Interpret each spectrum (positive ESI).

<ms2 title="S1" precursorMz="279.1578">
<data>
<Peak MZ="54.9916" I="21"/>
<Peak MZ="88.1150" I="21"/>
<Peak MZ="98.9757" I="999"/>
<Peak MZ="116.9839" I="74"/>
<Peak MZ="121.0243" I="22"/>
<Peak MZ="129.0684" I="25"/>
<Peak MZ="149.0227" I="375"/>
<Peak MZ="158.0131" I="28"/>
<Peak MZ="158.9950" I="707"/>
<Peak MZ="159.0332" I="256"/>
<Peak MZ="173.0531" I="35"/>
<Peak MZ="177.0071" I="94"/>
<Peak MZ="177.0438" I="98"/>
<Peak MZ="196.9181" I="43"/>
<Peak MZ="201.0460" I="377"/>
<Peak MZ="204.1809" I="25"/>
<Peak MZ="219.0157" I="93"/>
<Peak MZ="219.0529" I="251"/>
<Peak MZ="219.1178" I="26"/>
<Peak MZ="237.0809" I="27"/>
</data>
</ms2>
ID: Reads as calcium adduct ion (CaC10H27N2O4+). Eluted at 211 s.

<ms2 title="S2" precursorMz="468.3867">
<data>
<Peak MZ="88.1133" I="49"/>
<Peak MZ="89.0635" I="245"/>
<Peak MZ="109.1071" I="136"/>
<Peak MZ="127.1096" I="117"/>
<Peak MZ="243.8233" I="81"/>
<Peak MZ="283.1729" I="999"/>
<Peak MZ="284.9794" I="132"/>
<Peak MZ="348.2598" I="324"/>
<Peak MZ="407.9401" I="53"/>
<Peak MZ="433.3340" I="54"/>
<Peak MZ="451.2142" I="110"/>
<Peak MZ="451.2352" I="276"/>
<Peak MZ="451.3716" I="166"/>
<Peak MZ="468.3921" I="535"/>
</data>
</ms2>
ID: Ion formula C24H54NO7+; adduct and structure open. A better scan would help confirm this. Eluted at 214 s.

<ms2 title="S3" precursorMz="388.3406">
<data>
<Peak MZ="57.0711" I="54"/>
<Peak MZ="71.0879" I="71"/>
<Peak MZ="83.0497" I="44" ann="C5H7O+"/>
<Peak MZ="89.0616" I="135"/>
<Peak MZ="101.0584" I="90"/>
<Peak MZ="111.0451" I="208"/>
<Peak MZ="129.0548" I="999" ann="C6H9O3+"/>
<Peak MZ="133.0908" I="41"/>
<Peak MZ="147.0639" I="227"/>
<Peak MZ="241.1825" I="182"/>
<Peak MZ="259.1871" I="257"/>
<Peak MZ="309.2777" I="356" ann="C20H37O2+ loss of C2H9NO2"/>
<Peak MZ="309.2975" I="116"/>
<Peak MZ="371.2025" I="23"/>
<Peak MZ="371.2328" I="366"/>
<Peak MZ="371.3165" I="990" ann="C22H43O4+ loss of NH3"/>
<Peak MZ="388.3361" I="189"/>
</data>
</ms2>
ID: Ion formula probably C22H46NO4+. This ion alone may not settle the call. Eluted at 213 s.

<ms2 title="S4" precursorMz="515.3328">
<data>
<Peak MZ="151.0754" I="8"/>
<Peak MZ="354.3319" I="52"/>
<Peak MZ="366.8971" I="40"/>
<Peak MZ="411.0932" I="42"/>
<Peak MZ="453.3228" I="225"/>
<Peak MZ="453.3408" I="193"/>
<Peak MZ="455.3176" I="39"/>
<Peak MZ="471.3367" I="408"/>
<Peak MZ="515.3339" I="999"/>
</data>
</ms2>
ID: Ion formula probably C29H48NaO6+. A better scan would help confirm this. Eluted at 215 s.

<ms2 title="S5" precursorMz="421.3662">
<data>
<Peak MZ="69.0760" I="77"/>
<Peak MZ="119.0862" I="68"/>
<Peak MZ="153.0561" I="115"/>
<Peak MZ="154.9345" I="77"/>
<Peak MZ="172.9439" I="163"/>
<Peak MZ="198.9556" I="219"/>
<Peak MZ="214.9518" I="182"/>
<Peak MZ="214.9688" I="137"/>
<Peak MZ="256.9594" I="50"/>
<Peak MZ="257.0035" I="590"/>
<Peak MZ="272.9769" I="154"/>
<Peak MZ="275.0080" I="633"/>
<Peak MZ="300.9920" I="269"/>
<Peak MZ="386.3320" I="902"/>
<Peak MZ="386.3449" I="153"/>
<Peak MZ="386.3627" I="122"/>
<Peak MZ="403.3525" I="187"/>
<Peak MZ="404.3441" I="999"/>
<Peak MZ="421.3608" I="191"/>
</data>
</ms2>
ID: Mass differences fit H2O + NH3 to 386.3320. Low-mass fragments fit 119.0862 C9H11+. Formula: undetermined. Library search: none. Eluted at 212 s.

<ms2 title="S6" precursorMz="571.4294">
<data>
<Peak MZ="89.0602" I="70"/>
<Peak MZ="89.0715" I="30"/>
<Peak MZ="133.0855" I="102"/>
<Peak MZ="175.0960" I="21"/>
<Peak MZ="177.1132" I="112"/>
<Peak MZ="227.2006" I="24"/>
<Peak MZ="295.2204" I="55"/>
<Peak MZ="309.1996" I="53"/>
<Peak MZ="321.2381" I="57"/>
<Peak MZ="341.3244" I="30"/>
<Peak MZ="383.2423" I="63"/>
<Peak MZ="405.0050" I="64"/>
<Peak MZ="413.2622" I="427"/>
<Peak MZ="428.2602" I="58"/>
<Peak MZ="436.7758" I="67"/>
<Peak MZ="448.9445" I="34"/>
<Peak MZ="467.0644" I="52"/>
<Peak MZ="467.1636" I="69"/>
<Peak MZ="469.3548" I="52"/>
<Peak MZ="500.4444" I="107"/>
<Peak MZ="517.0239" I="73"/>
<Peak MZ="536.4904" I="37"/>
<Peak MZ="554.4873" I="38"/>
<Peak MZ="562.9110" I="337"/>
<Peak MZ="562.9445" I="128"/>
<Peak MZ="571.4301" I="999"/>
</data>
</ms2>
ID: Low-mass fragments fit 89.0715 C3H9N2O+, 89.0602 C4H9O2+. Commonly read as 89.0602 (polyethylene glycol unit), though other structures fit. Formula: undetermined. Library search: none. Eluted at 217 s.

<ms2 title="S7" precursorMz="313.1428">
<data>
<Peak MZ="91.0557" I="577"/>
<Peak MZ="149.0237" I="999" ann="C8H5O3+"/>
<Peak MZ="205.0877" I="381"/>
<Peak MZ="313.1393" I="157"/>
</data>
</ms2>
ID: [M+H]+ of C19H20O4; probably Benzyl butyl phthalate, CCCCOC(=O)c1ccccc1C(=O)OCc1ccccc1 or a near isomer. A better scan would help confirm this. Eluted at 211 s.
Structure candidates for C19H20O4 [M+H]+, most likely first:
Benzyl butyl phthalate, CCCCOC(=O)c1ccccc1C(=O)OCc1ccccc1 (0.81)
none of these (0.19)

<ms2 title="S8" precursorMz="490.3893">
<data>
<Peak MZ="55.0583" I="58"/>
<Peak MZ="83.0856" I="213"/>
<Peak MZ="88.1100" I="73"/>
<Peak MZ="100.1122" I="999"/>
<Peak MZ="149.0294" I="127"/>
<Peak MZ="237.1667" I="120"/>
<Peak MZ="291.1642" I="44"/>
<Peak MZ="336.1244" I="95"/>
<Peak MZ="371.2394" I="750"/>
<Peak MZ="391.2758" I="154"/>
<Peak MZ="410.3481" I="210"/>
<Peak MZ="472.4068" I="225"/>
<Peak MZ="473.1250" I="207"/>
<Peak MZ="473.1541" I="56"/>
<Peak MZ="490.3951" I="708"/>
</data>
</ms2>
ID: Low-mass fragments fit 100.1122 C6H14N+, 83.0856 C6H11+. Formula: undetermined. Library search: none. Eluted at 214 s.

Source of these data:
Source: Homo sapiens
This injection: material: plasma; clinical group: metabolic syndrome; time: visit 3
Data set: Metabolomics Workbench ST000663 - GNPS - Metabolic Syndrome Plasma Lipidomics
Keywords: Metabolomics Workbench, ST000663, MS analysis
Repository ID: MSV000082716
